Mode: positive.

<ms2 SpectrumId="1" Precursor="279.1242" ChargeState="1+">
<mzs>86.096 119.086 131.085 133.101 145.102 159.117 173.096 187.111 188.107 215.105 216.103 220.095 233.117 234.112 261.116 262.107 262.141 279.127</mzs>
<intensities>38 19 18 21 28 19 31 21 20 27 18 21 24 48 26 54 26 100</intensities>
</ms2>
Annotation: By mass alone: 159.117 C12H15+, 145.102 C11H13+, 133.101 C10H13+, 131.085 C10H11+, 119.086 C9H11+, 86.096 C5H12N+. Observed at 4.3 min.

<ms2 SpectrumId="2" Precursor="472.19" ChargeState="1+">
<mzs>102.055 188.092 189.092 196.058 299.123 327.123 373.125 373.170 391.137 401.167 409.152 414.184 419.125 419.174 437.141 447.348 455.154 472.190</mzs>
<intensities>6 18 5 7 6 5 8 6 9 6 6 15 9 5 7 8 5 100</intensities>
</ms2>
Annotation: By mass alone: 102.055 C4H8NO2+. Observed at 4.2 min.

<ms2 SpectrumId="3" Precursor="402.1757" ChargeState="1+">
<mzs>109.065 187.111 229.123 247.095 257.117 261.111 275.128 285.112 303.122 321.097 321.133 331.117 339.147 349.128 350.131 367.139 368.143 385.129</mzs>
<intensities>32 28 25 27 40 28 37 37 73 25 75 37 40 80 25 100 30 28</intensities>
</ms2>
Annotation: By mass alone: 109.065 C7H9O+. Observed at 4.3 min.

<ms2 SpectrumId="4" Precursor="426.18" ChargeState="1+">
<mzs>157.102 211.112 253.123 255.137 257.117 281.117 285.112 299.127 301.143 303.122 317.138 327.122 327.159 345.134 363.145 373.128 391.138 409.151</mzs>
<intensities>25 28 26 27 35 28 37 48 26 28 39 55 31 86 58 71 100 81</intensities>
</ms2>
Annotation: Likely calcium adduct ion: CaC16H35N2O6Cl+. Estimated probability 0.56. Observed at 4.3 min.

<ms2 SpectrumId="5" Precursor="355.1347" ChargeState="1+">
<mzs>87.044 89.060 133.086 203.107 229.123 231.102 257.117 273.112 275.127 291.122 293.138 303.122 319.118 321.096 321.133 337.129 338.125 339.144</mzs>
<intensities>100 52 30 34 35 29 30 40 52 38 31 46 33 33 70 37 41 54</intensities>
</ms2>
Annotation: Likely metal adduct ion. Estimated probability 0.53. Observed at 4.2 min.

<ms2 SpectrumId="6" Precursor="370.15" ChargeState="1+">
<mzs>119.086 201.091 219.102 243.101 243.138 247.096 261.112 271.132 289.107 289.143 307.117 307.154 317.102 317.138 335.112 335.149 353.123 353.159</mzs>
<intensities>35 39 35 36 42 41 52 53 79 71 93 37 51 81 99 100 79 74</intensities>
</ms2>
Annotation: By mass alone: 119.086 C9H11+. Observed at 4.2 min.

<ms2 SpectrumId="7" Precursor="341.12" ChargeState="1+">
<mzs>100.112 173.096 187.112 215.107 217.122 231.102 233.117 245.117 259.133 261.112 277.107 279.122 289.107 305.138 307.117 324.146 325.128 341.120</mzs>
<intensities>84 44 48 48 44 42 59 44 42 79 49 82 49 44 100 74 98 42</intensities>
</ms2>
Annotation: Likely calcium adduct ion: CaC14H25N2O3S+. Estimated probability 0.54. Observed at 4.3 min.

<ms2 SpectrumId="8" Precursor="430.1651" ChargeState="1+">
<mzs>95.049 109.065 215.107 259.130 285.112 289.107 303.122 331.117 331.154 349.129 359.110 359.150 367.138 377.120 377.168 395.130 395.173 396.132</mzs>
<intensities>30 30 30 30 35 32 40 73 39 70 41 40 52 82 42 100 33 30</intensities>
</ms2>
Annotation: By mass alone: 109.065 C7H9O+, 95.049 C6H7O+. Observed at 4.3 min.

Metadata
Source given for the study: environmental samples
Acquired on: Q Exactive
Preparation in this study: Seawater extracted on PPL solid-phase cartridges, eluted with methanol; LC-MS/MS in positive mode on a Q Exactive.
Extract: PPL solid-phase extraction
Material: seawater dissolved organic matter
Method: positive mode
Study: Marine DOM Hawaii K-Bay Survey
Keywords: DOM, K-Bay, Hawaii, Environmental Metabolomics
